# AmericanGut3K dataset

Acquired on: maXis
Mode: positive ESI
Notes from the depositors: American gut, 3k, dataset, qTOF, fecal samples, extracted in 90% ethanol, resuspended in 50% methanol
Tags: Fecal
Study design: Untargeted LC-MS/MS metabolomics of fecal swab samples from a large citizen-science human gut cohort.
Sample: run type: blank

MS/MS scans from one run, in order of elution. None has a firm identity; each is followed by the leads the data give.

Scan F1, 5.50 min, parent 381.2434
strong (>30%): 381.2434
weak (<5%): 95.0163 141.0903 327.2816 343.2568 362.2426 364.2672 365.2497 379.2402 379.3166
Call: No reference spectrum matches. Formula: undetermined.

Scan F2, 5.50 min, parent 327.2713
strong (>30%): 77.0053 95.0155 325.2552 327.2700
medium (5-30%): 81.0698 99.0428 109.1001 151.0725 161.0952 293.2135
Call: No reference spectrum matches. Formula: undetermined. Low-mass fragments fit 109.1001 C8H13+, 81.0698 C6H9+.

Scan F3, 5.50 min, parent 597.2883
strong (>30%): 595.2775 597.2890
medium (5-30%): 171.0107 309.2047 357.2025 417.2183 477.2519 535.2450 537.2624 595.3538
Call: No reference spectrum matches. Formula: undetermined.

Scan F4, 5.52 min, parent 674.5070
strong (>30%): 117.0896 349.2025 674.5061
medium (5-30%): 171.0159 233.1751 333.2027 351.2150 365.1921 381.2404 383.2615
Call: Best ion formula, uncertain: C33H72NO12+. A better scan would help confirm this.

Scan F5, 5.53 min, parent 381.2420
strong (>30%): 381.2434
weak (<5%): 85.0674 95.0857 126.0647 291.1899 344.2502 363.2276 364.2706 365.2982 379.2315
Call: Best ion formula, uncertain: C25H33O3+.

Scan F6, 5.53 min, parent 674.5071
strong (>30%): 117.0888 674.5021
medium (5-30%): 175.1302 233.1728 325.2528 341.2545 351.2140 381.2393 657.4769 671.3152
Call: Best ion formula, uncertain: C33H72NO12+. A better scan would help confirm this.

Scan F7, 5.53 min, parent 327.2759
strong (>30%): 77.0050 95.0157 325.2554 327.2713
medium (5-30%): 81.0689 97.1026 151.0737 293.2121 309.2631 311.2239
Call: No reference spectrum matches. Formula: undetermined.

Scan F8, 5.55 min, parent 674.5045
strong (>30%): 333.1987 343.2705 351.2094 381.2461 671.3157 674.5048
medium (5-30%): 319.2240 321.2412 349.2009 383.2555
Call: Best ion formula, uncertain: C33H72NO12+. A better scan would help confirm this.

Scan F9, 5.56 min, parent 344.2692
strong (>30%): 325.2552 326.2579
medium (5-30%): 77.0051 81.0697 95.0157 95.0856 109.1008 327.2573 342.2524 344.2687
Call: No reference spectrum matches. Formula: undetermined. Low-mass fragments fit 109.1008 C8H13+, 95.0856 C7H11+, 81.0697 C6H9+.

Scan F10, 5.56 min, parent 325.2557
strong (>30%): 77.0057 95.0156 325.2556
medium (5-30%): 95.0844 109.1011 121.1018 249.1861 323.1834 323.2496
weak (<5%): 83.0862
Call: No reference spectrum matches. Formula: undetermined. Low-mass fragments fit 121.1018 C9H13+, 109.1011 C8H13+, 83.0862 C6H11+.

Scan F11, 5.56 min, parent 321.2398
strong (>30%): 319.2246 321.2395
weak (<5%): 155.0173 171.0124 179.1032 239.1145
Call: The ion is C18H34NaO3+. This ion alone may not settle the call.

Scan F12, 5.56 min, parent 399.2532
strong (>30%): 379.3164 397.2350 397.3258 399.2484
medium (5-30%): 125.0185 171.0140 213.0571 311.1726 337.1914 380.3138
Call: Best ion formula, uncertain: C18H40O7P+. A better scan would help confirm this.

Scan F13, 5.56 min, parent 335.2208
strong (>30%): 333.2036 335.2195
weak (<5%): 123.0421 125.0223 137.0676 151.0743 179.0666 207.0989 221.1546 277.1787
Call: Best ion formula, uncertain: C20H31O4+.

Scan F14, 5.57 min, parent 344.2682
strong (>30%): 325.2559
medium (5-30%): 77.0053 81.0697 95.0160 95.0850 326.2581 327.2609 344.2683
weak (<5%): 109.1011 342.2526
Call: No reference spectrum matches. Formula: undetermined. Low-mass fragments fit 95.0850 C7H11+, 81.0697 C6H9+.

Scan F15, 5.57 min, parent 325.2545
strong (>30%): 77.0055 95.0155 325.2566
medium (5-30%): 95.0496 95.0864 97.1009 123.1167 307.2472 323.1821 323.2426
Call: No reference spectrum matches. Formula: undetermined. Low-mass fragments fit 123.1167 C9H15+, 97.1009 C7H13+, 95.0496 C6H7O+.

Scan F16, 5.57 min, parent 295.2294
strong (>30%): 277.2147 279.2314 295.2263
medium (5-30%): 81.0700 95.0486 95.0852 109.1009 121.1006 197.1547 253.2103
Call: Best ion formula, uncertain: C18H31O3+.

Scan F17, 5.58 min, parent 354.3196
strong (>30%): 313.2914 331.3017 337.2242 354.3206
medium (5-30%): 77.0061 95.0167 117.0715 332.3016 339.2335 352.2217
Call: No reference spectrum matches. Formula: undetermined.

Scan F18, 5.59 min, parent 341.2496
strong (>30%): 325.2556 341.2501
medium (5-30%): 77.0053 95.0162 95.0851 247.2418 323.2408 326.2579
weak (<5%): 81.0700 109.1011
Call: C20H37O2S+; most likely C20H36O2S as [M+H]+. No structure assigned.

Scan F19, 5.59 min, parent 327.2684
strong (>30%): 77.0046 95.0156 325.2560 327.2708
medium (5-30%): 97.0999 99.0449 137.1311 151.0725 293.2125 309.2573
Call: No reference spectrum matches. Formula: undetermined. Neutral losses: H2O to 309.2573. Low-mass fragments fit 97.0999 C7H13+.

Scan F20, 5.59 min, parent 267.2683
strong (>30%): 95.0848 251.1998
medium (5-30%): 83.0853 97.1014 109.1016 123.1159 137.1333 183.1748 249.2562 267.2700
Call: The ion is C18H35O+.
Assigned peaks: 83.0853 C6H11+ | 95.0848 C7H11+ | 97.1014 C7H13+ | 109.1016 C8H13+ | 123.1159 C9H15+ | 183.1748 C12H23O+ (C6H12 lost) | 249.2562 C18H33+ (H2O lost) | 267.2700 C18H35O+ (precursor)

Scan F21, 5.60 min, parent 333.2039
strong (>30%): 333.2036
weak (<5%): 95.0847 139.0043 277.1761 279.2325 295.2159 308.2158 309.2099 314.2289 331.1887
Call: Best ion formula, uncertain: C20H29O4+. A better scan would help confirm this.

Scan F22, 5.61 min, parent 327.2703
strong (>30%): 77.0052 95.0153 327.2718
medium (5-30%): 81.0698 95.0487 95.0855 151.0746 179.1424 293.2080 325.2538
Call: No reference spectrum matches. Formula: undetermined. Low-mass fragments fit 95.0855 C7H11+, 81.0698 C6H9+.

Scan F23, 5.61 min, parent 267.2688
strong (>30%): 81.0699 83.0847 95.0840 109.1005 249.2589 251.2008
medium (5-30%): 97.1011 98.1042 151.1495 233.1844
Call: Best ion formula, uncertain: C18H35O+. A better scan would help confirm this.

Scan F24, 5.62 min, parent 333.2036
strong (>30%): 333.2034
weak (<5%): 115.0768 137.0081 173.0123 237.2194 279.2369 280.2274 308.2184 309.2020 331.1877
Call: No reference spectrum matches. Formula: undetermined.

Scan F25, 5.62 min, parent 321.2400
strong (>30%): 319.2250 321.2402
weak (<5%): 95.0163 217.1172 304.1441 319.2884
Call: Best ion formula, uncertain: C20H33O3+. A better scan would help confirm this.

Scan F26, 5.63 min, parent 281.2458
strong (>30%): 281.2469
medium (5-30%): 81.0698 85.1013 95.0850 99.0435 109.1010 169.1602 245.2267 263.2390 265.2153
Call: Best ion formula, uncertain: C18H33O2+.
Assigned peaks: 81.0698 C6H9+ | 85.1013 C6H13+ | 95.0850 C7H11+ | 99.0435 C5H7O2+ | 109.1010 C8H13+ | 245.2267 C18H29+ (2 H2O lost) | 265.2153 C17H29O2+ (CH4 lost) | 281.2469 C18H33O2+ (precursor)

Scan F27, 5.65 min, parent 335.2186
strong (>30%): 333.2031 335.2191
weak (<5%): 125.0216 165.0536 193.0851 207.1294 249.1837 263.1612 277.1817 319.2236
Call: Best ion formula, uncertain: C18H32NaO4+.

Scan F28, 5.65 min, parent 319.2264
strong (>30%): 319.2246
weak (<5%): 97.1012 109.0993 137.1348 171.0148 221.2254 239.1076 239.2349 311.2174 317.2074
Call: C20H31O3+; most likely C20H30O3 as [M+H]+. No structure assigned.

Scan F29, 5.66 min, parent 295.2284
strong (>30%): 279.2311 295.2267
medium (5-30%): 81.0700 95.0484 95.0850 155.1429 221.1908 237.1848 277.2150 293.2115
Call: Best ion formula, uncertain: C18H31O3+.

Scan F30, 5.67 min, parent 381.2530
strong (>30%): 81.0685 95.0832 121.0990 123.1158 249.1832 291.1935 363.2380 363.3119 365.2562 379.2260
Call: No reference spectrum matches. Formula: undetermined. Low-mass fragments fit 123.1158 C9H15+.
